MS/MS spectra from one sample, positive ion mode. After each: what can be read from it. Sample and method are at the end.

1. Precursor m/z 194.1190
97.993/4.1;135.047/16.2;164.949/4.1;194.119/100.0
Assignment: Best ion formula, uncertain: C11H16NO2+. A better scan would help confirm this. tR 0.2 min.

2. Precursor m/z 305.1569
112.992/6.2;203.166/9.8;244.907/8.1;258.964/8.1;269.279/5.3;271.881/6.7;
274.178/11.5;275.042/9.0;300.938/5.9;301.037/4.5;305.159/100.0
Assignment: Best ion formula, uncertain: C12H26NaO7+. This ion alone may not settle the call. tR 2.2 min.

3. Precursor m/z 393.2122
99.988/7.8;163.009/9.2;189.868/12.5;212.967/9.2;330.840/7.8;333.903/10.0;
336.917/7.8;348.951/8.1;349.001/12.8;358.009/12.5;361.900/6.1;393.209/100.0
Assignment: Best ion formula, uncertain: C16H34NaO9+. This ion alone may not settle the call. tR 2.4 min.

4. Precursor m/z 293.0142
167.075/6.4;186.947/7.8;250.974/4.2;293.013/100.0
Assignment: Ion formula C9H10N4NaO2S2+; adduct and structure open. This ion alone may not settle the call. tR 2.5 min.

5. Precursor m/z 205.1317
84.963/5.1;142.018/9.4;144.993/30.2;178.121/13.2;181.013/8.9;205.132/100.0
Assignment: Ion formula C10H18N2NaO+; adduct and structure open. A better scan would help confirm this. tR 3.0 min.

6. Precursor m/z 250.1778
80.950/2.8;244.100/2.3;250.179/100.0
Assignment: Best ion formula, uncertain: C15H24NO2+. A better scan would help confirm this. tR 3.6 min.

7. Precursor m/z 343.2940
238.861/5.5;240.232/100.0 [C15H30NO+];241.232/18.9;246.012/6.9;301.928/10.3;302.165/10.3;
331.221/12.4;333.964/9.3;341.195/8.6;343.298/23.4 [C19H39N2O3+ (precursor)]
Assignment: Best ion formula, uncertain: C19H39N2O3+. tR 3.6 min.

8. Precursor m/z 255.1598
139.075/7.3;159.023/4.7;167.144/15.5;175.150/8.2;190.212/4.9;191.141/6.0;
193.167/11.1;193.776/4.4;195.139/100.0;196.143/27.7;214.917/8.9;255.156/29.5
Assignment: Best ion formula, uncertain: C14H23O4+. A better scan would help confirm this. tR 3.7 min.

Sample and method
Instrument: maXis
Run type: blank
Title: DrugMetabolism
Tags: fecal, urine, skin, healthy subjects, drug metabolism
